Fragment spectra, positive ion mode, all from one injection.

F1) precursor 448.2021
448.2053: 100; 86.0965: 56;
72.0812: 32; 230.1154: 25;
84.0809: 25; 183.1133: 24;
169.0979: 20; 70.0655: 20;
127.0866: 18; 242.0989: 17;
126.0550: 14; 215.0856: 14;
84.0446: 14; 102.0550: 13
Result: Fragments with one fitting formula: 102.0550 C4H8NO2+, 86.0965 C5H12N+, 84.0809 C5H10N+, 84.0446 C4H6NO+, 72.0812 C4H10N+, 70.0655 C4H8N+. Often a marker: 86.0965 (leucine or isoleucine immonium), 84.0809 (lysine or pipecolate immonium), 84.0446 (glutamate or glutamine fragment); isomers are possible. No formula scored well. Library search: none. RT = 0.7 min

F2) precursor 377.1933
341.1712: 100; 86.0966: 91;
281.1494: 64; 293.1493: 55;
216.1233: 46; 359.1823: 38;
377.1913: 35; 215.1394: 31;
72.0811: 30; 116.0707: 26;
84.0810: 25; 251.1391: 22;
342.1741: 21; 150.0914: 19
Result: Ion formula probably C16H29N2O8+. This scan alone may not settle the call. RT = 0.5 min.
Fragment ions: 72.0811 = C4H10N+; 84.0810 = C5H10N+; 86.0966 = C5H12N+; 116.0707 = C5H10NO2+; 150.0914 = C9H12NO+; 215.1394 = C10H19N2O3+; 216.1233 = C10H18NO4+; 251.1391 = C13H19N2O3+; 281.1494 = C14H21N2O4+ loss of C2H8O4; 293.1493 = C15H21N2O4+ loss of CH8O4; 341.1712 = C16H25N2O6+ loss of 2 H2O; 359.1823 = C16H27N2O7+ loss of H2O; 377.1913 = C16H29N2O8+ precursor

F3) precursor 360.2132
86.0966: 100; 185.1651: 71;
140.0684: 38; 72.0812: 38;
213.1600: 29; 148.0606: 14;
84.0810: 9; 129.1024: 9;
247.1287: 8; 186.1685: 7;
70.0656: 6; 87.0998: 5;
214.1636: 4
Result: [M+H]+ of C16H29N3O6; a weak lead is Leu-Val-Glu, CC(C)CC(N)C(=O)NC(C(=O)NC(CCC(=O)O)C(=O)O)C(C)C or something close to it. Class: Polypeptides. RT = 0.7 min.
Candidates for C16H29N3O6 [M+H]+, with the chance of each: Leu-Val-Glu, CC(C)CC(N)C(=O)NC(C(=O)NC(CCC(=O)O)C(=O)O)C(C)C, p=0.08; Val-Leu-Glu, CC(C)CC(NC(=O)C(N)C(C)C)C(=O)NC(CCC(=O)O)C(=O)O, p=0.06; something else, p=0.86
Fragment ions: 70.0656 = C4H8N+; 72.0812 = C4H10N+; 84.0810 = C5H10N+; 86.0966 = C5H12N+; 129.1024 = C6H13N2O+; 148.0606 = C5H10NO4+; 185.1651 = C10H21N2O+; 213.1600 = C11H21N2O2+; 247.1287 = C10H19N2O5+

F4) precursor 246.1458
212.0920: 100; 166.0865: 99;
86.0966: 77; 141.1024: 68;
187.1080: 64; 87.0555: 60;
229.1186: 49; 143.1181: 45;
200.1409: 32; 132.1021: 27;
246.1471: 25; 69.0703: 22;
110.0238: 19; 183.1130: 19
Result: Likely formula C10H19N3O4 ([M+H]+, ion C10H20N3O4+). Class: Carboxylic acids and derivatives. RT = 0.6 min.
Candidates for C10H19N3O4 [M+H]+, with the chance of each: Asparaginyl-Isoleucine, CCC(C)C(NC(=O)C(N)CC(N)=O)C(=O)O, p=0.18; Asn-Leu, CC(C)CC(NC(=O)C(N)CC(N)=O)C(=O)O, p=0.04; something else, p=0.78
Fragment ions: 69.0703 = C5H9+; 86.0966 = C5H12N+; 87.0555 = C3H7N2O+; 110.0238 = C5H4NO2+; 132.1021 = C6H14NO2+; 141.1024 = C7H13N2O+; 143.1181 = C7H15N2O+; 166.0865 = C9H12NO2+ loss of CH8N2O2; 183.1130 = C9H15N2O2+ loss of CH5NO2; 187.1080 = C8H15N2O3+ loss of C2H5NO; 229.1186 = C10H17N2O4+ loss of NH3; 246.1471 = C10H20N3O4+ precursor

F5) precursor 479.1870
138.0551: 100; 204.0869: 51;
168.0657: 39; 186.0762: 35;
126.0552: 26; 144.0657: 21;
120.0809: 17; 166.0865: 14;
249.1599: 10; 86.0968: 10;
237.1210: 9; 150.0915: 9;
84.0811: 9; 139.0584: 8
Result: [M+H-H2O]+ of C19H32N2O13; probably (NAG)(NAM)-None, CC(=O)NC1C(OC2C(CO)OC(O)C(NC(C)=O)C2OC(C)C(=O)O)OC(CO)C(O)C1O or a near isomer. Class: Organooxygen compounds. RT = 0.6 min.
Candidates, with the chance of each: (NAG)(NAM)-None, CC(=O)NC1C(OC2C(CO)OC(O)C(NC(C)=O)C2OC(C)C(=O)O)OC(CO)C(O)C1O as [M+H-H2O]+, p=0.46; (NAG)(anNAM)-None, CC(=O)NC1C(OC2C3COC(O3)C(NC(C)=O)C2OC(C)C(=O)O)OC(CO)C(O)C1O as [M+H]+, p=0.07; beta-MurNAc-(1->4)-GlcpNAc, CC(=O)NC1C(O)OC(CO)C(OC2OC(CO)C(O)C(OC(C)C(=O)O)C2NC(C)=O)C1O as [M+H-H2O]+, p=0.07; CC(=O)NC1C(OC(=O)C(C)OC2C(O)C(CO)OC(O)C2NC(C)=O)OC(CO)C(O)C1O as [M+H-H2O]+, p=0.03; something else, p=0.37
Fragment ions: 84.0811 = C5H10N+; 86.0968 = C5H12N+; 120.0809 = C8H10N+; 126.0552 = C6H8NO2+; 138.0551 = C7H8NO2+; 144.0657 = C6H10NO3+; 150.0915 = C9H12NO+; 166.0865 = C9H12NO2+; 168.0657 = C8H10NO3+; 186.0762 = C8H12NO4+; 204.0869 = C8H14NO5+; 249.1599 = C14H21N2O2+

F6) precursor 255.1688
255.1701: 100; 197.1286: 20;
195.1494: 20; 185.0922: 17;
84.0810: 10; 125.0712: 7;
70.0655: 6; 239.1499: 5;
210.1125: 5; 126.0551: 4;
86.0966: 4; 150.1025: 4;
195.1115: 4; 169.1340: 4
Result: Fragments with one fitting formula: 169.1340 C9H17N2O+, 86.0966 C5H12N+, 84.0810 C5H10N+, 70.0655 C4H8N+. Often a marker: 86.0966 (leucine or isoleucine immonium), 84.0810 (lysine or pipecolate immonium), 70.0655 (proline immonium); isomers are possible. No formula scored well. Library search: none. RT = 0.5 min

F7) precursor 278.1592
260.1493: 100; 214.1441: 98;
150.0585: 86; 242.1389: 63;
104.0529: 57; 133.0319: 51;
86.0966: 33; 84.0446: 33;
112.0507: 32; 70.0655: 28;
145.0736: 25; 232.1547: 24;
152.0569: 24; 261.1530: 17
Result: Ion formula probably C12H24NO6+. RT = 0.5 min.
Fragment ions: 70.0655 = C4H8N+; 84.0446 = C4H6NO+; 86.0966 = C5H12N+; 214.1441 = C11H20NO3+ loss of CH2O2 + H2O; 232.1547 = C11H22NO4+ loss of CH2O2; 242.1389 = C12H20NO4+ loss of 2 H2O; 260.1493 = C12H22NO5+ loss of H2O

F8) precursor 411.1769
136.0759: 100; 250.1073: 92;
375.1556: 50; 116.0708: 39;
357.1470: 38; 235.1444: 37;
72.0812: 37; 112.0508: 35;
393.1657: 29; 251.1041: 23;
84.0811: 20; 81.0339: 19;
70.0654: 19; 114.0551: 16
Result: Likely formula C19H26N2O8 ([M+H]+, ion C19H27N2O8+). RT = 0.7 min.
Candidates for C19H26N2O8 [M+H]+, with the chance of each: O=C(O)C1CCCN1C(=O)C(Cc1ccc(O)cc1)NCC1(O)OCC(O)C1O (in silico), p=0.17; something else, p=0.83
Fragment ions: 70.0654 = C4H8N+; 72.0812 = C4H10N+; 81.0339 = C5H5O+; 84.0811 = C5H10N+; 114.0551 = C5H8NO2+; 116.0708 = C5H10NO2+; 136.0759 = C8H10NO+; 235.1444 = C13H19N2O2+; 250.1073 = C13H16NO4+; 251.1041 = C12H15N2O4+; 357.1470 = C19H21N2O5+ loss of 3 H2O; 375.1556 = C19H23N2O6+ loss of 2 H2O; 393.1657 = C19H25N2O7+ loss of H2O

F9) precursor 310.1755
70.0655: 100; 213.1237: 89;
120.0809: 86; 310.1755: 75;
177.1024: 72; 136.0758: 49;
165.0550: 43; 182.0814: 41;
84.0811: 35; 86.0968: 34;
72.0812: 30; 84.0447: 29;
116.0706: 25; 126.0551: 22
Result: [M+H]+ of C15H23N3O4; a weak lead is Pro-Pro-Pro, O=C(O)C1CCCN1C(=O)C1CCCN1C(=O)C1CCCN1 or something close to it. Class: Polypeptides. RT = 0.7 min.
Candidates for C15H23N3O4 [M+H]+, with the chance of each: Pro-Pro-Pro, O=C(O)C1CCCN1C(=O)C1CCCN1C(=O)C1CCCN1, p=0.61; something else, p=0.39
Fragment ions: 70.0655 = C4H8N+; 72.0812 = C4H10N+; 84.0447 = C4H6NO+; 84.0811 = C5H10N+; 86.0968 = C5H12N+; 116.0706 = C5H10NO2+; 120.0809 = C8H10N+; 126.0551 = C6H8NO2+; 136.0758 = C8H10NO+; 165.0550 = C9H9O3+; 177.1024 = C10H13N2O+; 182.0814 = C9H12NO3+; 213.1237 = C10H17N2O3+ loss of C5H7NO; 310.1755 = C15H24N3O4+ precursor

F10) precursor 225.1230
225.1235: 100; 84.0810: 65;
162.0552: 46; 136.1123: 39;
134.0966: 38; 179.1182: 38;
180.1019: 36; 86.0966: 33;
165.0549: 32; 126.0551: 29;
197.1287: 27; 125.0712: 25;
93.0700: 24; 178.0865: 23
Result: Likely formula C11H16N2O3 ([M+H]+, ion C11H17N2O3+). This scan alone may not settle the call. RT = 0.6 min.
Candidates for C11H16N2O3 [M+H]+, with the chance of each: 2-amino-6-(2-formylpyrrol-1-yl)hexanoic acid, NC(CCCCn1cccc1C=O)C(=O)O, p=0.06; 2-(3-carbamoyl-4H-pyridin-1-yl)-3-methylbutanoic acid, CC(C)C(C(=O)O)N1C=CCC(C(N)=O)=C1, p=0.05; something else, p=0.89
Fragment ions: 84.0810 = C5H10N+; 86.0966 = C5H12N+; 93.0700 = C7H9+; 125.0712 = C6H9N2O+; 126.0551 = C6H8NO2+ loss of C5H9NO; 134.0966 = C9H12N+ loss of C2H5NO3; 136.1123 = C9H14N+ loss of C2H3NO3; 162.0552 = C9H8NO2+ loss of C2H9NO; 165.0549 = C9H9O3+ loss of C2H8N2; 178.0865 = C10H12NO2+ loss of CH5NO; 179.1182 = C10H15N2O+ loss of CH2O2; 180.1019 = C10H14NO2+ loss of CH3NO; 197.1287 = C10H17N2O2+ loss of CO; 225.1235 = C11H17N2O3+ precursor

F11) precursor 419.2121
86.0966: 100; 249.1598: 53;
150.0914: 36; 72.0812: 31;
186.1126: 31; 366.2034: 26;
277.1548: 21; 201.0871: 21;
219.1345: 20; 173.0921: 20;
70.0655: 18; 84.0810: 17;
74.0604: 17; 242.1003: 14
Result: Likely formula C17H30N4O8 ([M+H]+, ion C17H31N4O8+). This scan alone may not settle the call. RT = 0.6 min.
Fragment ions: 70.0655 = C4H8N+; 72.0812 = C4H10N+; 74.0604 = C3H8NO+; 84.0810 = C5H10N+; 86.0966 = C5H12N+; 150.0914 = C9H12NO+; 173.0921 = C7H13N2O3+; 186.1126 = C9H16NO3+; 201.0871 = C8H13N2O4+; 219.1345 = C9H19N2O4+; 249.1598 = C14H21N2O2+; 277.1548 = C15H21N2O3+

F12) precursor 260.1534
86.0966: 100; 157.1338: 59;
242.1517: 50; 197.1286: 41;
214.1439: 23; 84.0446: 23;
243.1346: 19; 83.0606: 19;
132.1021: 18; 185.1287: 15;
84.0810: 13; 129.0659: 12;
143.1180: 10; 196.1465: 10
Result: Fragments with one fitting formula: 157.1338 C8H17N2O+, 86.0966 C5H12N+, 84.0810 C5H10N+, 84.0446 C4H6NO+, 83.0606 C4H7N2+. Often a marker: 86.0966 (leucine or isoleucine immonium), 84.0446 (glutamate or glutamine fragment); isomers are possible. No formula scored well. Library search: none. RT = 0.6 min

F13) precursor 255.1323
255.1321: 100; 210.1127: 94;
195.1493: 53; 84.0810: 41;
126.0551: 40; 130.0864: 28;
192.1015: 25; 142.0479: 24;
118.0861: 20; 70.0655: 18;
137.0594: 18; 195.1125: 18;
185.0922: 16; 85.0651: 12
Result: Likely formula C10H20N2O4 ([M+Na]+, ion C10H20N2NaO4+). This scan alone may not settle the call. RT = 0.6 min.
Fragment ions: 70.0655 = C4H8N+; 84.0810 = C5H10N+; 85.0651 = C5H9O+; 118.0861 = C5H12NO2+; 126.0551 = C6H8NO2+; 130.0864 = C6H12NO2+; 137.0594 = C8H9O2+; 142.0479 = C4H9NNaO3+; 185.0922 = C8H13N2O3+ loss of C2H7NaO; 195.1125 = C10H15N2O2+ loss of H5NaO2; 255.1321 = C10H20N2NaO4+ precursor

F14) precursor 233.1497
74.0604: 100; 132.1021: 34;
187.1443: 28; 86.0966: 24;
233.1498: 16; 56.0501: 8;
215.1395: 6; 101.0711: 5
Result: Likely formula C10H20N2O4 ([M+H]+, ion C10H21N2O4+). Class: Carboxylic acids and derivatives. RT = 0.6 min.
Candidates for C10H20N2O4 [M+H]+, with the chance of each: Threonylleucine, CC(C)CC(NC(=O)C(N)C(C)O)C(=O)O, p=0.30; Thr-Ile, CCC(C)C(NC(=O)C(N)C(C)O)C(=O)O, p=0.10; something else, p=0.60
Fragment ions: 56.0501 = C3H6N+; 74.0604 = C3H8NO+; 86.0966 = C5H12N+; 101.0711 = C4H9N2O+; 132.1021 = C6H14NO2+; 187.1443 = C9H19N2O2+ loss of CH2O2; 215.1395 = C10H19N2O3+ loss of H2O; 233.1498 = C10H21N2O4+ precursor

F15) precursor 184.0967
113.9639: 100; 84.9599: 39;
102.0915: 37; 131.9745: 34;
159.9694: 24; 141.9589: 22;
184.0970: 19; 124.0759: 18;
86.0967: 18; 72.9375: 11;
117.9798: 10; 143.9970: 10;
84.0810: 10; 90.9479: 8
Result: Ion formula probably C9H14NO3+. Much of the strong signal is not assigned to this ion. RT = 0.7 min

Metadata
Sample origin: Mus musculus
Instrument: Q Exactive
Method: C18 UHPLC, Q Exactive, positive mode
Strain: C57BL/6N
Material: feces
Study: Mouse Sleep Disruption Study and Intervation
Keywords: Sleep Disruption
